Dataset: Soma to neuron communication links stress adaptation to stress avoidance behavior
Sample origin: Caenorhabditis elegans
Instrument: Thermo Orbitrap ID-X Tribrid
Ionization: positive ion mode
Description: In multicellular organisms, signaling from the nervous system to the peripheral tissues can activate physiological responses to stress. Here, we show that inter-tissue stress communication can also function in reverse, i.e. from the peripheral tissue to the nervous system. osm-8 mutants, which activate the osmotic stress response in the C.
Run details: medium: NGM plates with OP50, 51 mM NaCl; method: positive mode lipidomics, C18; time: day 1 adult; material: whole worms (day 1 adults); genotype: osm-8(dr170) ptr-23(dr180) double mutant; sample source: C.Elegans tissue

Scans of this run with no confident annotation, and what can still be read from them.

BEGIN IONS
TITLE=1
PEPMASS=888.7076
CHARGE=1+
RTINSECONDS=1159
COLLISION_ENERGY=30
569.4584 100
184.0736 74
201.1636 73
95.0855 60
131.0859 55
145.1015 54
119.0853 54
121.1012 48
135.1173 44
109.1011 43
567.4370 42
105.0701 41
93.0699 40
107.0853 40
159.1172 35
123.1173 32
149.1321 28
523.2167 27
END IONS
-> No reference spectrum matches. No formula scored well. Small ions: 149.1321 C11H17+, 121.1012 C9H13+, 119.0853 C9H11+, 109.1011 C8H13+, 107.0853 C8H11+, 105.0701 C8H9+, 95.0855 C7H11+, 93.0699 C7H9+.

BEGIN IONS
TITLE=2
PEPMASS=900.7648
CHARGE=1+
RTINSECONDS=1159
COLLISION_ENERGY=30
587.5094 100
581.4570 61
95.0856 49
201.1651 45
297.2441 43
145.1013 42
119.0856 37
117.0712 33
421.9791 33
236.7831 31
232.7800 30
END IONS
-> The ion is C56H102NO7+. Likely class: Glycerolipids. A better scan would help confirm this. (p = 0.96) The spectrum may be mixed.
Fragment ions: m/z 95.0856 C7H11+ | m/z 119.0856 C9H11+ | m/z 145.1013 C11H13+ | m/z 297.2441 C21H31N+•

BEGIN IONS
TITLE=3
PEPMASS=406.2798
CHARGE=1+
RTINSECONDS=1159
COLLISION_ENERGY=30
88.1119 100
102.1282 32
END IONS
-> Ion formula probably C20H40NO7+. Another ion of the same compound would help confirm this. (p = 0.81) The spectrum may be mixed.
Fragment ions: m/z 88.1119 C5H14N+ | m/z 102.1282 C6H16N+

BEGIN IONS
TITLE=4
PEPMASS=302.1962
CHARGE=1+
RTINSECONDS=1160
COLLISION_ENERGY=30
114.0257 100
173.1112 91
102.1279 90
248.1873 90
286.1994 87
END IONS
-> Ion formula probably C15H28NO5+. A better scan would help confirm this.

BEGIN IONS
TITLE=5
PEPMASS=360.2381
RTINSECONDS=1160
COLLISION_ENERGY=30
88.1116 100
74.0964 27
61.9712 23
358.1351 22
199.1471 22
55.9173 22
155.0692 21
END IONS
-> Ion formula probably C18H34NO6+. Another ion of the same compound would help confirm this. (p = 0.84) The spectrum may be mixed.
Fragment ions: m/z 74.0964 C4H12N+ | m/z 88.1116 C5H14N+ | m/z 155.0692 C8H11O3+ | m/z 199.1471 C15H19+ (loss of C3H15NO6)

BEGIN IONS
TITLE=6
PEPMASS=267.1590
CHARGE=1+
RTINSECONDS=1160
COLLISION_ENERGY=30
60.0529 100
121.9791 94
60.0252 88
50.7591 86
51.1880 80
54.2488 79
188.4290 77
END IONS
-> Ion formula probably C15H23O4+. A better scan would help confirm this. Much of the strong signal is not assigned to this ion. The spectrum may be mixed.

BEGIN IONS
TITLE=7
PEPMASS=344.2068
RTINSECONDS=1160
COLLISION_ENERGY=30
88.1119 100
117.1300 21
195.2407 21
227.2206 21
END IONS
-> Ion formula probably C17H30NO6+. Another ion of the same compound would help confirm this. (p = 0.84) The spectrum may be mixed.
Fragment ions: m/z 88.1119 C5H14N+

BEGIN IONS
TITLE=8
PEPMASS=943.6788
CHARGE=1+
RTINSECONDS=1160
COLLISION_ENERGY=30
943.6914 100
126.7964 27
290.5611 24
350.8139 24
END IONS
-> The ion is C61H92NaO6+. Another ion of the same compound would help confirm this.

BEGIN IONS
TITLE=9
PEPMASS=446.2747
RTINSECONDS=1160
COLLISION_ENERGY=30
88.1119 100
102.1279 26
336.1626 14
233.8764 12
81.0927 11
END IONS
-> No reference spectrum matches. Ranked ion formulas (unconfirmed): C22H40NO8+ 0.54. Small ions: 102.1279 C6H16N+, 88.1119 C5H14N+. The spectrum may be mixed.

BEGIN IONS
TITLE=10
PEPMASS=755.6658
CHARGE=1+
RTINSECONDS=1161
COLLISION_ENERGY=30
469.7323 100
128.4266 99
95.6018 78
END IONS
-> Ion formula probably C48H87N2O4+. Another ion of the same compound would help confirm this.

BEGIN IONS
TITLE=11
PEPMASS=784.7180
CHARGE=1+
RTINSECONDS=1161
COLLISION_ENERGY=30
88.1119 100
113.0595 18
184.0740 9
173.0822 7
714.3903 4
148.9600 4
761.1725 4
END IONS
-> Ion formula probably C51H94NO4+. A better scan would help confirm this. (p = 0.73).
Fragment ions: m/z 113.0595 C6H9O2+

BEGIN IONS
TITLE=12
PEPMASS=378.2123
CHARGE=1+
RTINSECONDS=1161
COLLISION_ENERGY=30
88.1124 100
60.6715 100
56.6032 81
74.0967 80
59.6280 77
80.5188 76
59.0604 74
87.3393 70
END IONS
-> Ion formula probably C17H32NO8+. A better scan would help confirm this. Much of the strong signal is not assigned to this ion.

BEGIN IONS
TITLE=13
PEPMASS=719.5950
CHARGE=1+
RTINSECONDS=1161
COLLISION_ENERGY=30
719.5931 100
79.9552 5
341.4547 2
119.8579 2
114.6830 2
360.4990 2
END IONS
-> Ion formula probably C46H80NaO4+. Another ion of the same compound would help confirm this.

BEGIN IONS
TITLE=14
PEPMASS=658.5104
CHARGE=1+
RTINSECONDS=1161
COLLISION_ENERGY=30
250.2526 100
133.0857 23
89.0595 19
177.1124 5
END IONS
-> The ion is C33H72NO11+. Likely class: Organooxygen compounds. A better scan would help confirm this. (p = 0.93).
Fragment ions: m/z 89.0595 C4H9O2+ | m/z 133.0857 C6H13O3+ | m/z 177.1124 C8H17O4+ | m/z 250.2526 C17H32N+

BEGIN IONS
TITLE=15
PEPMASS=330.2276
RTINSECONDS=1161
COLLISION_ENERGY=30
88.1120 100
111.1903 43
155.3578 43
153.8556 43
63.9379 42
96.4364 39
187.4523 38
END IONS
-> Ion formula probably C17H32NO5+. Much of the strong signal is not assigned to this ion. The spectrum may be mixed.
